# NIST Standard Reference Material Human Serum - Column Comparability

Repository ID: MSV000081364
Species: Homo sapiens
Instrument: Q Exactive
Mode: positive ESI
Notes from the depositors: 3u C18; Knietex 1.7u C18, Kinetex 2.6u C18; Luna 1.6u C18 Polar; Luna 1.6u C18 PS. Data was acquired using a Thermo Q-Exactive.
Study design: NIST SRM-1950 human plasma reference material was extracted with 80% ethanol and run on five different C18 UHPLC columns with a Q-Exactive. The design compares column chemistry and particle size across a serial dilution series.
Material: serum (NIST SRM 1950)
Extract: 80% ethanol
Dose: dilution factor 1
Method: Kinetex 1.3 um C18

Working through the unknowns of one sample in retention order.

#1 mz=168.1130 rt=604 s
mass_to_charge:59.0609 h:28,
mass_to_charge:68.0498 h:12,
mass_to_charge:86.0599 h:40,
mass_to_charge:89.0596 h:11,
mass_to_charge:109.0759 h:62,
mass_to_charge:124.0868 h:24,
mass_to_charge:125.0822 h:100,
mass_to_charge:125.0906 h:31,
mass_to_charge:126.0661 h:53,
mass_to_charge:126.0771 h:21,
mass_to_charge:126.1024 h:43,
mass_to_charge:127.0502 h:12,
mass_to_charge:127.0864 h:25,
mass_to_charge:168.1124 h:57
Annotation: Composition C8H14N3O+; not identified further. Confidence 0.96.
Annotated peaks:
  168.1124 C8H14N3O+ (precursor)
  127.0864 C6H11N2O+ loss of C2H3N
  126.1024 C6H12N3+ loss of C2H2O
  126.0661 C5H8N3O+ loss of C3H6
  124.0868 C6H10N3+ loss of C2H4O
  109.0759 C6H9N2+ loss of C2H5NO
  86.0599 C4H8NO+ loss of C4H6N2
  68.0498 C4H6N+ loss of C4H8N2O
  59.0609 C2H7N2+ loss of C6H7NO

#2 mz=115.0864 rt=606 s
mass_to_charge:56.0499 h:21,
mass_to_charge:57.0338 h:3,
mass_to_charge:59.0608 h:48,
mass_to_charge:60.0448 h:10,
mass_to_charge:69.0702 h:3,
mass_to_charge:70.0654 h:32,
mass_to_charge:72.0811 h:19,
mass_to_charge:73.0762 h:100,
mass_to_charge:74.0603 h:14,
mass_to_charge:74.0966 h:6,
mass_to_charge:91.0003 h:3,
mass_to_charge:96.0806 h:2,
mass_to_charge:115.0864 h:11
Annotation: C5H11N2O+; most likely C5H10N2O as [M+H]+. No structure assigned. Confidence 0.89.
Annotated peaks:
  115.0864 C5H11N2O+ (precursor)
  74.0603 C3H8NO+ loss of C2H3N
  73.0762 C3H9N2+ loss of C2H2O
  72.0811 C4H10N+ loss of HNCO
  70.0654 C4H8N+ loss of CH3NO
  60.0448 C2H6NO+ loss of C3H5N
  59.0608 C2H7N2+ loss of C3H4O
  56.0499 C3H6N+ loss of C2H5NO
Chance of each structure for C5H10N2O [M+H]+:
  N-(1-aminopropylidene)acetamide, CCC(N)=NC(C)=O 12%
  N-ethanimidoyl-N-methylacetamide, CC(=N)N(C)C(C)=O 5%
  none of these 83%

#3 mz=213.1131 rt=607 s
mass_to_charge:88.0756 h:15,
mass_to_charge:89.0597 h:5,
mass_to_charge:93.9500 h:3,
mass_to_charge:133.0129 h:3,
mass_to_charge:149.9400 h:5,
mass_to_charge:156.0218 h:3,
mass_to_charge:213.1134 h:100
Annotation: Ion formula probably C12H13N4+. Another ion of the same compound would help confirm this.
